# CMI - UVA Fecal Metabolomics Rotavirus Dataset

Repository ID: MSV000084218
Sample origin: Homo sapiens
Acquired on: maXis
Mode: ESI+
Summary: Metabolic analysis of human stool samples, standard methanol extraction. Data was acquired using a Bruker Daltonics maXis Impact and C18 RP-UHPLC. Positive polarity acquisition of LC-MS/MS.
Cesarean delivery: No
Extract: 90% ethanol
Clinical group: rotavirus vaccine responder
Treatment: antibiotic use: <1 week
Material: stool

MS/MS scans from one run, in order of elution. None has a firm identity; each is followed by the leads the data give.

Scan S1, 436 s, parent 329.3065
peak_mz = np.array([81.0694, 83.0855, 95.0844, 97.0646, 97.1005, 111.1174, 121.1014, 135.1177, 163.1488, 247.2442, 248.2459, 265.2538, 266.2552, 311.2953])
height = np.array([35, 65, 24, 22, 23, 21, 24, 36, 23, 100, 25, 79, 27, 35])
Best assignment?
Ion C20H41O3+, likely [M+H]+ of C20H40O3; structure open. Estimated probability 0.96.
Possible structures for C20H40O3 [M+H]+ (probability): 0.06 ethyl 12-hydroxyoctadecanoate, CCCCCCC(O)CCCCCCCCCCC(=O)OCC | 0.06 ethyl 10-hydroxyoctadecanoate, CCCCCCCCC(O)CCCCCCCCC(=O)OCC | 0.04 ethyl 9-hydroxyoctadecanoate, CCCCCCCCCC(O)CCCCCCCC(=O)OCC | 0.03 ethyl 7-hydroxyoctadecanoate, CCCCCCCCCCCC(O)CCCCCC(=O)OCC | 0.81 none of these
Fragment ions: 311.2953 C20H39O2+ (H2O lost) | 265.2538 C18H33O+ (C2H8O2 lost) | 163.1488 C12H19+ | 135.1177 C10H15+ | 121.1014 C9H13+ | 111.1174 C8H15+ | 97.1005 C7H13+ | 97.0646 C6H9O+ | 83.0855 C6H11+ | 81.0694 C6H9+

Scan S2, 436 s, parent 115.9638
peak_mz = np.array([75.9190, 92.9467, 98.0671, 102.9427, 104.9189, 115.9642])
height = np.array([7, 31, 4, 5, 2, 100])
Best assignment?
Likely inorganic or metal-containing ion. Estimated probability 0.65.

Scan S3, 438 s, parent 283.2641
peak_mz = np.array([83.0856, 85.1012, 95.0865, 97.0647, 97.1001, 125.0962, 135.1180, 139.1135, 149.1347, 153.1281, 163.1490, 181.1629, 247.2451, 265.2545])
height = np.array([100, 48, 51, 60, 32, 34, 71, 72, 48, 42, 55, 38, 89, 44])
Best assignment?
Composition C18H35O2+; not identified further. A better scan would help confirm this.

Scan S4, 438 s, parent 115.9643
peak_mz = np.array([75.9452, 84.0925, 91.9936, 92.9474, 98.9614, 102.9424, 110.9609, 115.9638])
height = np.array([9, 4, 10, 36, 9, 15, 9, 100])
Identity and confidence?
Likely inorganic or metal-containing ion. Estimated probability 0.80.

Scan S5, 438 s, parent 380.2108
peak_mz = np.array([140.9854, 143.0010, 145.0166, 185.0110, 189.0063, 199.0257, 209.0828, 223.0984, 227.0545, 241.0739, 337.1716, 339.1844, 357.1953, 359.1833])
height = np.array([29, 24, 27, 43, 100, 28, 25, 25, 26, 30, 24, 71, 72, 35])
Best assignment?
Likely metal adduct ion. Estimated probability 0.67.

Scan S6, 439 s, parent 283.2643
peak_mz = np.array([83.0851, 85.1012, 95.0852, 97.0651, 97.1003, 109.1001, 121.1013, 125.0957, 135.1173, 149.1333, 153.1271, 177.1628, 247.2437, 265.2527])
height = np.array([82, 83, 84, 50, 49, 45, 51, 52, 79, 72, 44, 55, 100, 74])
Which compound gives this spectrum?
Composition C18H35O2+; not identified further. Possibly formed in the source. Estimated probability 1.00.
Fragment ions: 265.2527 C18H33O+ (H2O lost) | 153.1271 C10H17O+ | 149.1333 C11H17+ | 135.1173 C10H15+ | 125.0957 C8H13O+ | 121.1013 C9H13+ | 97.1003 C7H13+ | 97.0651 C6H9O+ | 95.0852 C7H11+ | 85.1012 C6H13+ | 83.0851 C6H11+

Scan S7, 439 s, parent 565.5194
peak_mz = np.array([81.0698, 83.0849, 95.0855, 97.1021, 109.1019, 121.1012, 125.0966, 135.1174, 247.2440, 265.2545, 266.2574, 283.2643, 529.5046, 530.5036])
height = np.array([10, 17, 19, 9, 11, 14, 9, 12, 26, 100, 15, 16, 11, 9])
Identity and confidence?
Composition C36H69O4+; not identified further.

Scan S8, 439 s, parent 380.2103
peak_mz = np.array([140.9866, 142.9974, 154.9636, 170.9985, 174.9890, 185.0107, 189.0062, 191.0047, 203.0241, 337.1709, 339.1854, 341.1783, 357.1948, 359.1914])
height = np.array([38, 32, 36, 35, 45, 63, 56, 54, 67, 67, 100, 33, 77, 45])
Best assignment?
Likely metal adduct ion. Estimated probability 0.67.

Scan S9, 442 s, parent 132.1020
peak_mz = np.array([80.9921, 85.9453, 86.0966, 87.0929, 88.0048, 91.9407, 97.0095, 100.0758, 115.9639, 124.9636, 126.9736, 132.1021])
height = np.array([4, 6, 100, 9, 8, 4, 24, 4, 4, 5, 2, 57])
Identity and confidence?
Tentatively Leucine, CC(C)CC(N)C(=O)O or a related isomer (C6H13NO2, [M+H]+). Likely class: Carboxylic acids and derivatives. Estimated probability 0.51.
Possible structures for C6H13NO2 [M+H]+ (probability): 0.51 Leucine, CC(C)CC(N)C(=O)O | 0.07 Isoleucine, CCC(C)C(N)C(=O)O | 0.42 none of these
Fragment ions: 132.1021 C6H14NO2+ (precursor) | 100.0758 C5H10NO+ (CH4O lost) | 86.0966 C5H12N+ (CH2O2 lost)

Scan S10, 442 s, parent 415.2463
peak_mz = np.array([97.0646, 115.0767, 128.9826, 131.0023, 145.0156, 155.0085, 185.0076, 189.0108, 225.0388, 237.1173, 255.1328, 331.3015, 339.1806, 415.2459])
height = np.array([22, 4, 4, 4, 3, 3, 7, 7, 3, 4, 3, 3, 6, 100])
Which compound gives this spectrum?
No annotation.

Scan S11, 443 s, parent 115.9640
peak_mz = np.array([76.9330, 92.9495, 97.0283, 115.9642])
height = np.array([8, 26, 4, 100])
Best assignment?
Likely inorganic or metal-containing ion. A better scan would help confirm this. Estimated probability 0.78.

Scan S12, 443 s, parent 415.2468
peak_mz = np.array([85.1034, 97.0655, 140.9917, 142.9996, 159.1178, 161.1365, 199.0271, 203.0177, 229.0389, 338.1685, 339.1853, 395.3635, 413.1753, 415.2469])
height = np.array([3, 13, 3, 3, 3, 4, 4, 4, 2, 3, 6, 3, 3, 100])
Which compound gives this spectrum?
Small ions: 97.0655 C6H9O+.

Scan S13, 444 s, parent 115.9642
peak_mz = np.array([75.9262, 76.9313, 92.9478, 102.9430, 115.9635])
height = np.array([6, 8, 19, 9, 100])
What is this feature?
Likely inorganic or metal-containing ion. Estimated probability 0.65.

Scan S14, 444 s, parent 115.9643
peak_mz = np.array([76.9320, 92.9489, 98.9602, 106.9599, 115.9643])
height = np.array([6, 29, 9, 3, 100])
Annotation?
Likely inorganic or metal-containing ion. Estimated probability 0.80.

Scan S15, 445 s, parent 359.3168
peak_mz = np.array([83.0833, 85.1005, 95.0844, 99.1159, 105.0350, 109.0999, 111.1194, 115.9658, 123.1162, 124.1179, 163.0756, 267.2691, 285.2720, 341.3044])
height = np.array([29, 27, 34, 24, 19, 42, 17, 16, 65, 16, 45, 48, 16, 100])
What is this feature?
Tentatively the lipid MG 18:0 (C21H42O4, [M+H]+).

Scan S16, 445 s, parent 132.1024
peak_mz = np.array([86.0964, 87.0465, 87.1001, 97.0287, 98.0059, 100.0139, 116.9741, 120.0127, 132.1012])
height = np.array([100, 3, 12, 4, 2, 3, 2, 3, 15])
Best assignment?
Ion C6H14NO2+, likely [M+H]+ of C6H13NO2; structure open. A better scan would help confirm this. Estimated probability 0.93.
Possible structures for C6H13NO2 [M+H]+ (probability): 0.47 Leucine, CC(C)CC(N)C(=O)O | 0.06 Isoleucine, CCC(C)C(N)C(=O)O | 0.47 none of these
Fragment ions: 132.1012 C6H14NO2+ (precursor) | 86.0964 C5H12N+ (CH2O2 lost)

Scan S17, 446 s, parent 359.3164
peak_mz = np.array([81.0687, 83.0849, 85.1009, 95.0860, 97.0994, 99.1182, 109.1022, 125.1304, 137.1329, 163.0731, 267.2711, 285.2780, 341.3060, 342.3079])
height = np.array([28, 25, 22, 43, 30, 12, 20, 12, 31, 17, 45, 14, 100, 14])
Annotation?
Tentatively the lipid MG 18:0 (C21H42O4, [M+H]+). Estimated probability 0.50.
Fragment ions: 341.3060 C21H41O3+ (H2O lost) | 285.2780 C18H37O2+ (C3H6O2 lost) | 137.1329 C10H17+ | 109.1022 C8H13+ | 95.0860 C7H11+ | 85.1009 C6H13+ | 83.0849 C6H11+

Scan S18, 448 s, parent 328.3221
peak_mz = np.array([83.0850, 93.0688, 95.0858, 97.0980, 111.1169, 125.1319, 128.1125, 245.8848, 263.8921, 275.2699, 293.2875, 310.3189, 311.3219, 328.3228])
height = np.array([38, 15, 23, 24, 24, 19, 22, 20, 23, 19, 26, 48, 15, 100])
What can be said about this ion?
Ion formula probably C20H42NO2+. Much of the strong signal is not assigned to this ion.

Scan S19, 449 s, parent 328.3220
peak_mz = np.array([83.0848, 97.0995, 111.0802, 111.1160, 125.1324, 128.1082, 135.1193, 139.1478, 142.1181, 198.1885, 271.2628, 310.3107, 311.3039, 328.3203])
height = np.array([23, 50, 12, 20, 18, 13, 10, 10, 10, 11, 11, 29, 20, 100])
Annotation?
Composition C20H42NO2+; not identified further.

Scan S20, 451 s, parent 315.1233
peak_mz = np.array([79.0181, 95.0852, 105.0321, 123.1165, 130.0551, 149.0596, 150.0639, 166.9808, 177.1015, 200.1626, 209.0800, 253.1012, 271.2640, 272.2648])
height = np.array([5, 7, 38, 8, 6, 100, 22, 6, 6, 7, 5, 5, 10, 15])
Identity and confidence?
Tentatively Diethylene glycol dibenzoate, O=C(OCCOCCOC(=O)c1ccccc1)c1ccccc1 or a related isomer (C18H18O5, [M+H]+). A better scan would help confirm this. Estimated probability 0.54.
Possible structures for C18H18O5 [M+H]+ (probability): 0.39 Diethylene glycol dibenzoate, O=C(OCCOCCOC(=O)c1ccccc1)c1ccccc1 | 0.61 none of these
Fragment ions: 209.0800 C11H13O4+ | 149.0596 C9H9O2+ | 95.0852 C7H11+ | 79.0181 C5H3O+

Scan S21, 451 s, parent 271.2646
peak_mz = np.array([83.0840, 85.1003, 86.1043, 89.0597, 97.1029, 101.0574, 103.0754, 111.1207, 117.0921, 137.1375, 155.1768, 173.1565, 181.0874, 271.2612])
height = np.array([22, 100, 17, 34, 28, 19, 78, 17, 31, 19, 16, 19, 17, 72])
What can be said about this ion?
Small ions: 103.0754 C5H11O2+, 89.0597 C4H9O2+. Commonly read as 89.0597 (polyethylene glycol unit), though other structures fit.

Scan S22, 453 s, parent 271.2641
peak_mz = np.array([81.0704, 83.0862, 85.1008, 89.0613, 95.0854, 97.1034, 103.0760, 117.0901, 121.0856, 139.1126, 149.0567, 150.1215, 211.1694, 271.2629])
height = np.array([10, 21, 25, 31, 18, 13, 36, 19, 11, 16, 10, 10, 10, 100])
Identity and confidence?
Composition C17H35O2+; not identified further.

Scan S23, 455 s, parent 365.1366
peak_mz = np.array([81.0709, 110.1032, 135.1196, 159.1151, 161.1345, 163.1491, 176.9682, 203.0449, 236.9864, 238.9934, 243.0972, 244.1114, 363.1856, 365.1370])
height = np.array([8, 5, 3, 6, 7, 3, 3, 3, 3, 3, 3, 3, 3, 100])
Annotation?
Ion formula probably C20H22NaO5+.

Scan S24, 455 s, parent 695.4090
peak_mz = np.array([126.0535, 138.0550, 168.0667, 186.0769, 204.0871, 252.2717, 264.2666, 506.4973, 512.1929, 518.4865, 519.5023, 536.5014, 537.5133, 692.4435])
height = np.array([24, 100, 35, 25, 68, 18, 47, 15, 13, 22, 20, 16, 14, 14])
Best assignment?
No confident match or formula.

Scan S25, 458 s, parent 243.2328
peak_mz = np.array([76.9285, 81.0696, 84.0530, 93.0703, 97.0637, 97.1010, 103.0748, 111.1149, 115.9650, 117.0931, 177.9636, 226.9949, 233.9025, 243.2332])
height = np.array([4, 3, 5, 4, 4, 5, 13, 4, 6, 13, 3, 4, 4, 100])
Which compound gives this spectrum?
Composition C15H31O2+; not identified further.

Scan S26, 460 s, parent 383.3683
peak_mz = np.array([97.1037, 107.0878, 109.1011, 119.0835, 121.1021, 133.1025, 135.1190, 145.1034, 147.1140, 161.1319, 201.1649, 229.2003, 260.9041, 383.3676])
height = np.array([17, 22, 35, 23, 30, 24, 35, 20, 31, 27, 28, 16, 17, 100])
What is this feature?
Ion formula probably C28H47+. Much of the strong signal is not assigned to this ion.

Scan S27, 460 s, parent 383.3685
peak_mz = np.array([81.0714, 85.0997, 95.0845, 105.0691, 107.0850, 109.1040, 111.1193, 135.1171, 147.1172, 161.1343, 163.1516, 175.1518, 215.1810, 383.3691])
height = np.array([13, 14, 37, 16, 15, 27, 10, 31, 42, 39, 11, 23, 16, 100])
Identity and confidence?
Composition C28H47+; not identified further.

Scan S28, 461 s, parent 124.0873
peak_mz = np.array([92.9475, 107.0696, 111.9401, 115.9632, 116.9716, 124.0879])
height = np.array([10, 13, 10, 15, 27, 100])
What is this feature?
Ion formula probably C6H10N3+.

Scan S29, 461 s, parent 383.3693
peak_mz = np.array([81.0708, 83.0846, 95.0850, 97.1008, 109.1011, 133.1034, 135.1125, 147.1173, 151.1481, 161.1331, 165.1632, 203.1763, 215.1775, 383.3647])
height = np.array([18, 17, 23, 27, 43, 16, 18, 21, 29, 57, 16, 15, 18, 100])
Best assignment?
Small ions: 165.1632 C12H21+, 161.1331 C12H17+, 151.1481 C11H19+, 147.1173 C11H15+, 135.1125 C5H15N2O2+, 109.1011 C8H13+, 97.1008 C7H13+, 95.0850 C7H11+.
